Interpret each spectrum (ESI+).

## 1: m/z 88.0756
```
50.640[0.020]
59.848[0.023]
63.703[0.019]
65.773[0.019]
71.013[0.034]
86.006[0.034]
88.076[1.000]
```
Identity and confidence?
Ion formula probably C4H10NO+.

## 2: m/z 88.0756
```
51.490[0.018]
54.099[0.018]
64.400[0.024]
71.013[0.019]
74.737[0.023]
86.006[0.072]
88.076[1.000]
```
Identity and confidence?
Ion formula probably C4H10NO+.

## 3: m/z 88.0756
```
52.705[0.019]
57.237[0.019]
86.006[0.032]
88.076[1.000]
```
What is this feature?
Ion formula C4H10NO+; adduct and structure open. This scan alone may not settle the call.

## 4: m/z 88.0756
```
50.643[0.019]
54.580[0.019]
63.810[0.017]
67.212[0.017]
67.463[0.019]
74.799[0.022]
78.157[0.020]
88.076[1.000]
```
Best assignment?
Ion formula C4H10NO+; adduct and structure open. This scan alone may not settle the call.

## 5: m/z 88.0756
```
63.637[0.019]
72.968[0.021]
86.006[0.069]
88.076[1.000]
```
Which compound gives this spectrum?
Ion formula C4H10NO+; adduct and structure open. This scan alone may not settle the call.

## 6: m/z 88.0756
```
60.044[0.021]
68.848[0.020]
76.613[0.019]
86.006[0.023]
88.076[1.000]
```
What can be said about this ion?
Ion formula probably C4H10NO+. This scan alone may not settle the call.

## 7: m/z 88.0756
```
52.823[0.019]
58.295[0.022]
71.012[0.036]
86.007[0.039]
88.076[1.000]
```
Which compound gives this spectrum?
Ion formula probably C4H10NO+.

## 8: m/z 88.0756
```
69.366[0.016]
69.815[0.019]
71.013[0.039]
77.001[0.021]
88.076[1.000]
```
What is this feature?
Ion formula probably C4H10NO+. This scan alone may not settle the call.

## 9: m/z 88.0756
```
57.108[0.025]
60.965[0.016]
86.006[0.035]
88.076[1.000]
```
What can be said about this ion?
Ion formula C4H10NO+; adduct and structure open. This scan alone may not settle the call.

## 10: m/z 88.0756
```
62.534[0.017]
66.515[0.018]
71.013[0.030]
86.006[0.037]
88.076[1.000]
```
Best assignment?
Ion formula probably C4H10NO+.

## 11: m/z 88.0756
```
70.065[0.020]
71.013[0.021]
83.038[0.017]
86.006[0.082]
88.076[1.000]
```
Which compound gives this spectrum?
C4H10NO+; most likely C4H9NO as [M+H]+. No structure assigned.

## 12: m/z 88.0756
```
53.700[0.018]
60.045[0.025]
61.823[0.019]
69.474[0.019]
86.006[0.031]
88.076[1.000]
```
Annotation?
Ion formula C4H10NO+; adduct and structure open. This scan alone may not settle the call.

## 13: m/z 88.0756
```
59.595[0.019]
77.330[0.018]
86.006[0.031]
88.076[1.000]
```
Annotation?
Ion formula probably C4H10NO+. This scan alone may not settle the call.

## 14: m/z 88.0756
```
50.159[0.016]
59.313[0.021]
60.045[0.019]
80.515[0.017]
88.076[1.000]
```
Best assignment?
Ion formula probably C4H10NO+. This scan alone may not settle the call.

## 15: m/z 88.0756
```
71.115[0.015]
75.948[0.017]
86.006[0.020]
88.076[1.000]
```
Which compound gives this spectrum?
Ion formula probably C4H10NO+. This scan alone may not settle the call.

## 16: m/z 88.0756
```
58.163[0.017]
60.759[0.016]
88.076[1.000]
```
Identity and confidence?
Ion formula probably C4H10NO+. This scan alone may not settle the call.

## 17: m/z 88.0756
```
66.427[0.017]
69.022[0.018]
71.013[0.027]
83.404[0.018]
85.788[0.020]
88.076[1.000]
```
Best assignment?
Ion formula probably C4H10NO+. This scan alone may not settle the call.

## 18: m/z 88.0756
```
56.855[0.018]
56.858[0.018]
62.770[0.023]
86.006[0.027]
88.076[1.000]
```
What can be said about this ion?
Ion formula probably C4H10NO+. This scan alone may not settle the call.

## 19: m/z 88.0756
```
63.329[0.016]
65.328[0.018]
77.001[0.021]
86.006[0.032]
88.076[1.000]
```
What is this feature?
Ion formula probably C4H10NO+. This scan alone may not settle the call.

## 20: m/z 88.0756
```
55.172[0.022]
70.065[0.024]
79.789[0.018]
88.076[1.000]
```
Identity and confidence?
Ion formula probably C4H10NO+. This scan alone may not settle the call.

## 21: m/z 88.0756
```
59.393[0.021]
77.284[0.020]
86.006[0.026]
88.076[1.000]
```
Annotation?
Ion formula probably C4H10NO+. This scan alone may not settle the call.

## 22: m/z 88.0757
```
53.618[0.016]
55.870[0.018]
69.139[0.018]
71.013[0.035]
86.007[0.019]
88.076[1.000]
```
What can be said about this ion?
Ion formula probably C4H10NO+. This scan alone may not settle the call.

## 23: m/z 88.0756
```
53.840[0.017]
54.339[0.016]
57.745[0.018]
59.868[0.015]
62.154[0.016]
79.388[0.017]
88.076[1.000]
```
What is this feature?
Ion formula probably C4H10NO+. This scan alone may not settle the call.

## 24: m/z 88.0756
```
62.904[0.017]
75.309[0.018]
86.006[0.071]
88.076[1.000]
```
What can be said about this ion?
Ion formula C4H10NO+; adduct and structure open. This scan alone may not settle the call.

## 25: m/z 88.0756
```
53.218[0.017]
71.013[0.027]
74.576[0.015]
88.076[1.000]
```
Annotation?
Ion formula probably C4H10NO+. This scan alone may not settle the call.

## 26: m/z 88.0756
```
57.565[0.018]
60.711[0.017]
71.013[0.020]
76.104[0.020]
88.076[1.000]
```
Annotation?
Ion formula probably C4H10NO+. This scan alone may not settle the call.

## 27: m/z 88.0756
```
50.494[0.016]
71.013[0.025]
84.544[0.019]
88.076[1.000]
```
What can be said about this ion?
Ion formula probably C4H10NO+. This scan alone may not settle the call.

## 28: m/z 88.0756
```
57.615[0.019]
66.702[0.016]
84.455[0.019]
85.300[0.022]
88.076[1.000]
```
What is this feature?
Ion formula C4H10NO+; adduct and structure open. This scan alone may not settle the call.
